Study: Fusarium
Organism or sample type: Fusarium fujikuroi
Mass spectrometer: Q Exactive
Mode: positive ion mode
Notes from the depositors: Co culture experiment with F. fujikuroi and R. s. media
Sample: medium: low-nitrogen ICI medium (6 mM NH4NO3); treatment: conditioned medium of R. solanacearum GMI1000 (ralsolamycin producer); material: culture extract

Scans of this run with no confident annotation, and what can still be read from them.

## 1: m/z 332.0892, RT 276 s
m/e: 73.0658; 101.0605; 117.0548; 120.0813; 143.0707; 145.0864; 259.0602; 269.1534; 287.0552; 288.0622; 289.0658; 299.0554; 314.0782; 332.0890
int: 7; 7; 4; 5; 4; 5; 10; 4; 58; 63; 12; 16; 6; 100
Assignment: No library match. Tentative formulas, best first: C15H14N3O6+ (84% of fragment height). Fragments with one fitting formula: 143.0707 C7H11O3+, 120.0813 C8H10N+, 117.0548 C5H9O3+, 101.0605 C5H9O2+, 73.0658 C4H9O+.

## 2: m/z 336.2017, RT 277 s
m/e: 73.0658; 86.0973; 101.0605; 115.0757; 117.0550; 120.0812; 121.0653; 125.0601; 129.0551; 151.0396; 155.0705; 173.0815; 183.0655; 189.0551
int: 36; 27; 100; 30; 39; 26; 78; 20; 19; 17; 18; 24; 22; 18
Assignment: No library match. Tentative formulas, best first: C15H30NO7+ (88% of fragment height). If C15H30NO7+: fragments: 183.0655 C9H11O4+, 173.0815 C8H13O4+, 155.0705 C8H11O3+, 151.0396 C8H7O3+, 129.0551 C6H9O3+, 125.0601 C7H9O2+, 117.0550 C5H9O3+, 115.0757 C6H11O2+, 101.0605 C5H9O2+, 73.0658 C4H9O+.

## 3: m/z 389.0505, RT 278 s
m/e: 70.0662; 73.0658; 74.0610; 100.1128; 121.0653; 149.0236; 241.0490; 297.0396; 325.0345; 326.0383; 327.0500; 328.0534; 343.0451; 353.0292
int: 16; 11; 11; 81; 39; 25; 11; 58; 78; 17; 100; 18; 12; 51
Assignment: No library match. No formula scored well. Losses from the precursor: CH2O2 to 343.0451, CH2O2 + H2O to 325.0345. Fragments with one fitting formula: 100.1128 C6H14N+, 74.0610 C3H8NO+, 73.0658 C4H9O+, 70.0662 C4H8N+. Possible markers: 70.0662 (proline immonium).

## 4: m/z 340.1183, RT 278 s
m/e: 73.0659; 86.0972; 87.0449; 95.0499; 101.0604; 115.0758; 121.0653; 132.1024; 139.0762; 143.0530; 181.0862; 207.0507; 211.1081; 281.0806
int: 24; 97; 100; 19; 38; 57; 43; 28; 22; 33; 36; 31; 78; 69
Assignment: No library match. Tentative formulas, best first: C11H22N3O7S+ (93% of fragment height). Fragments with one fitting formula: 132.1024 C6H14NO2+, 115.0758 C6H11O2+, 101.0604 C5H9O2+, 95.0499 C6H7O+, 87.0449 C4H7O2+, 86.0972 C5H12N+, 73.0659 C4H9O+. Possible markers: 86.0972 (leucine or isoleucine immonium).

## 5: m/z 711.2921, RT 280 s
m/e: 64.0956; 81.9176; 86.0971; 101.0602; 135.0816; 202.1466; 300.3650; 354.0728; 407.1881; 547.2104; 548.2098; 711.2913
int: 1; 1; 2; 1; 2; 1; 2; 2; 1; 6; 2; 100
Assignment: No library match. Tentative formulas, best first: C28H47N4O17+ (78% of fragment height). Fragments with one fitting formula: 101.0602 C5H9O2+, 86.0971 C5H12N+. Possible markers: 86.0971 (leucine or isoleucine immonium).

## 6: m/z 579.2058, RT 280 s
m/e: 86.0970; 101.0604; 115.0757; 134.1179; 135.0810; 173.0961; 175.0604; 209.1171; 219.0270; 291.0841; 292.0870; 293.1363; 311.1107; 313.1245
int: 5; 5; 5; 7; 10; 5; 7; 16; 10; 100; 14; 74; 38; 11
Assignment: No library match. No formula scored well. Fragments with one fitting formula: 134.1179 C6H16NO2+, 101.0604 C5H9O2+, 86.0970 C5H12N+.

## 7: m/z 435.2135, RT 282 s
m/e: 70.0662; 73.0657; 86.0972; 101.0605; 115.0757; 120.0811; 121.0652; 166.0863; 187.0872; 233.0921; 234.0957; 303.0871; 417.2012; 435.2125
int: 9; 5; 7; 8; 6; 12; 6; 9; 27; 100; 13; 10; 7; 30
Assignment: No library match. Tentative formulas, best first: C22H31N2O7+ (84% of fragment height). The first would be C22H30N2O7 as [M+H]+. If C22H31N2O7+: main product ions: 417.2012 C22H29N2O6+, 303.0871 C16H15O6+, 233.0921 C12H13N2O3+, 187.0872 C11H11N2O+, 166.0863 C9H12NO2+, 120.0811 C8H10N+, 115.0757 C6H11O2+, 101.0605 C5H9O2+, 86.0972 C5H12N+, 73.0657 C4H9O+, 70.0662 C4H8N+.

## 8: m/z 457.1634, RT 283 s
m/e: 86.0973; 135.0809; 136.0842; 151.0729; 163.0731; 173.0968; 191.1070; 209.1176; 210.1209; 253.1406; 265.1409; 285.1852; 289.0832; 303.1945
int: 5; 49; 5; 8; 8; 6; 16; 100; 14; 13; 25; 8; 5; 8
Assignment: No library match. No formula scored well.

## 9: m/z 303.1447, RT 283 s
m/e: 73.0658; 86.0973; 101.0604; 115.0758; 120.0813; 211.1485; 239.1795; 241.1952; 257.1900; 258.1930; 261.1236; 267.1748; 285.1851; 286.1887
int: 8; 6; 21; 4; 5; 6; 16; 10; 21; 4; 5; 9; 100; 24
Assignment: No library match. No formula scored well. Fragments with one fitting formula: 120.0813 C8H10N+, 101.0604 C5H9O2+, 86.0973 C5H12N+, 73.0658 C4H9O+.

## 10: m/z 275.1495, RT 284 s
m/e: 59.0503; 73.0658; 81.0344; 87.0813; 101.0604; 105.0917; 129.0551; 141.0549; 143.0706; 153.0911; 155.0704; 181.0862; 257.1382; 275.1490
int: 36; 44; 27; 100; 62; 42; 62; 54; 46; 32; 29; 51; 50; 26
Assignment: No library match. Tentative formulas, best first: C13H23O6+ (92% of fragment height). The first would be C13H22O6 as [M+H]+. If C13H23O6+: peaks explained: 257.1382 C13H21O5+, 181.0862 C10H13O3+, 155.0704 C8H11O3+, 153.0911 C9H13O2+, 143.0706 C7H11O3+, 141.0549 C7H9O3+, 129.0551 C6H9O3+, 105.0917 C5H13O2+, 101.0604 C5H9O2+, 87.0813 C5H11O+, 81.0344 C5H5O+, 73.0658 C4H9O+, 59.0503 C3H7O+.

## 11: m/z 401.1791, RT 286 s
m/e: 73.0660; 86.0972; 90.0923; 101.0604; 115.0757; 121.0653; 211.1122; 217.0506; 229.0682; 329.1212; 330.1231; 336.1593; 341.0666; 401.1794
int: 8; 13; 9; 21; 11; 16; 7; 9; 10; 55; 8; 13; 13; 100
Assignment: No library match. No formula scored well. Fragments with one fitting formula: 115.0757 C6H11O2+, 101.0604 C5H9O2+, 90.0923 C4H12NO+, 86.0972 C5H12N+. Possible markers: 86.0972 (leucine or isoleucine immonium).

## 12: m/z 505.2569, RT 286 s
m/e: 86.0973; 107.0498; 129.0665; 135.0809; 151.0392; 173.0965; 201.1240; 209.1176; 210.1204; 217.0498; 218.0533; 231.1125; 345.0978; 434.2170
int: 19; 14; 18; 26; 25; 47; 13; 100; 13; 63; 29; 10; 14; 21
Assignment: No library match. No formula scored well. Fragments with one fitting formula: 129.0665 C5H9N2O2+, 107.0498 C7H7O+, 86.0973 C5H12N+. Possible markers: 86.0973 (leucine or isoleucine immonium).

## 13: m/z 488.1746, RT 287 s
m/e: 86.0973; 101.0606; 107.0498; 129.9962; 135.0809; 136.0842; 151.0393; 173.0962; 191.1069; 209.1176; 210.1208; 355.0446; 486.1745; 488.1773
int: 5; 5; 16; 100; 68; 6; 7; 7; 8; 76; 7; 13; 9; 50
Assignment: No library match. No formula scored well. Fragments with one fitting formula: 107.0498 C7H7O+, 101.0606 C5H9O2+, 86.0973 C5H12N+.

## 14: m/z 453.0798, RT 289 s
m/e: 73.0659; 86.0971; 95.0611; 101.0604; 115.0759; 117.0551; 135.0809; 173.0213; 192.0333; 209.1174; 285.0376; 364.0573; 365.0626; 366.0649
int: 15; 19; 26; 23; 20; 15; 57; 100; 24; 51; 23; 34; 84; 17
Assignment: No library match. No formula scored well. Fragments with one fitting formula: 117.0551 C5H9O3+, 115.0759 C6H11O2+, 101.0604 C5H9O2+, 95.0611 C5H7N2+, 86.0971 C5H12N+, 73.0659 C4H9O+. Possible markers: 86.0971 (leucine or isoleucine immonium).

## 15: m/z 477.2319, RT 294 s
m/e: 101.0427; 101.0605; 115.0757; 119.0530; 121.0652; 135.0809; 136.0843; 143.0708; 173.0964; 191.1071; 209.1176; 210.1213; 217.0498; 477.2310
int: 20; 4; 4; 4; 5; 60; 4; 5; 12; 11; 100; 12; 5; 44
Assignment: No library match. No formula scored well. Fragments with one fitting formula: 143.0708 C7H11O3+.
